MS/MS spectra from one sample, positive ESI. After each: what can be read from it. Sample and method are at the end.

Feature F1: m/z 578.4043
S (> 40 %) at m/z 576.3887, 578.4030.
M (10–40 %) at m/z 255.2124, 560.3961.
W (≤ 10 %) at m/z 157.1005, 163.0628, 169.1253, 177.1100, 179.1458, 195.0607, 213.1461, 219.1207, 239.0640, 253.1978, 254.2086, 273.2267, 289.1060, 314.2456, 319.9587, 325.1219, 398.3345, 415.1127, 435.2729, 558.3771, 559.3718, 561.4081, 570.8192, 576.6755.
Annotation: Best ion formula, uncertain: C33H56NO7+. Eluted at 3.7 min.

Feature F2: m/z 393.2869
S (> 40 %) at m/z 376.2600 [C21H34N3O3+].
M (10–40 %) at m/z 302.1878 [C19H26O3+•], 377.2616.
W (≤ 10 %) at m/z 260.1577, 292.1981, 293.1887, 374.1920, 393.2819 [C21H37N4O3+ (precursor)].
Annotation: Tentatively CC(C)(C)C(=O)Nc1cc(NC(=O)C(C)(C)C)cc(NC(=O)C(C)(C)C)c1 (C21H33N3O3, [M+NH4]+). Class: Benzene and substituted derivatives. Eluted at 5.0 min.
Possible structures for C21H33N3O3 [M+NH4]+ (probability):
- CC(C)(C)C(=O)Nc1cc(NC(=O)C(C)(C)C)cc(NC(=O)C(C)(C)C)c1 0.65
- N-[3,5-bis(2-methylbutanoylamino)phenyl]-2-methylbutanamide, CCC(C)C(=O)Nc1cc(NC(=O)C(C)CC)cc(NC(=O)C(C)CC)c1 0.05
- something else 0.30

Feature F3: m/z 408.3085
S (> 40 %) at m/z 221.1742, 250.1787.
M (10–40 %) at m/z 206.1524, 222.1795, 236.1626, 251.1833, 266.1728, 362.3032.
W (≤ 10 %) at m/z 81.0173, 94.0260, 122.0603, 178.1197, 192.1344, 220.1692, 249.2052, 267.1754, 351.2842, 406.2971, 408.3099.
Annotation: Losses from the precursor: CH2O2 to 362.3032. Candidate ion formulas, none certain: C24H42NO4+ (score 0.48, explains 79%). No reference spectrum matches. Eluted at 7.5 min.

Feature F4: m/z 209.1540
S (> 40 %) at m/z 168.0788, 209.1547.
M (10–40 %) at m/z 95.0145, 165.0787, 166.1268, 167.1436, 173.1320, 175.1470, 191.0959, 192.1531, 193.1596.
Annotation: Best ion formula, uncertain: C13H21O2+. This ion alone may not settle the call. Eluted at 7.5 min.

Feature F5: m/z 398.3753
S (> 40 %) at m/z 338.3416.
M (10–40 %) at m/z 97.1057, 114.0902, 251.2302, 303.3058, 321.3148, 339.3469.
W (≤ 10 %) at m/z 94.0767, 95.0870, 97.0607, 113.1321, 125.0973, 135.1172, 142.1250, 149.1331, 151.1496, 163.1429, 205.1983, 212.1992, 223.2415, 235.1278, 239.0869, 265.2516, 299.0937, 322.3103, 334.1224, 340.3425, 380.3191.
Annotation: By mass alone: 149.1331 C11H17+, 135.1172 C10H15+, 113.1321 C8H17+. Formula: undetermined. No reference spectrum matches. Eluted at 8.3 min.

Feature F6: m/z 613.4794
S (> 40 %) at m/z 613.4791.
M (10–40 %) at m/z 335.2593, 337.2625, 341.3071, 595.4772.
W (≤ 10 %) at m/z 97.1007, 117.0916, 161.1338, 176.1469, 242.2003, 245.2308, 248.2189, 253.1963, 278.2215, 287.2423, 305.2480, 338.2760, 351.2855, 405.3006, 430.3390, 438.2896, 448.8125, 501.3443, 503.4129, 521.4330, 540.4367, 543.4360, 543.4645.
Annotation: By mass alone: 117.0916 C6H13O2+, 97.1007 C7H13+. Formula: undetermined. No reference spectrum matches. Eluted at 8.5 min.

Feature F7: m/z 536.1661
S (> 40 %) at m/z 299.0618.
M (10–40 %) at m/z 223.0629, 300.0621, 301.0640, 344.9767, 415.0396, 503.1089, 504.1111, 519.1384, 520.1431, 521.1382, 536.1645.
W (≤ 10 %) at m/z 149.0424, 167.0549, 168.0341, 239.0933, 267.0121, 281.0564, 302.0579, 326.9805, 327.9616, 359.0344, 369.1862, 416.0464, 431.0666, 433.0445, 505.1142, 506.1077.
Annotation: Likely siloxane background ion. Eluted at 9.3 min.

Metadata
Instrument: maXis
This injection: run type: blank
Project: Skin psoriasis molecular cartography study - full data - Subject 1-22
Tags: Skin, Psoriasis
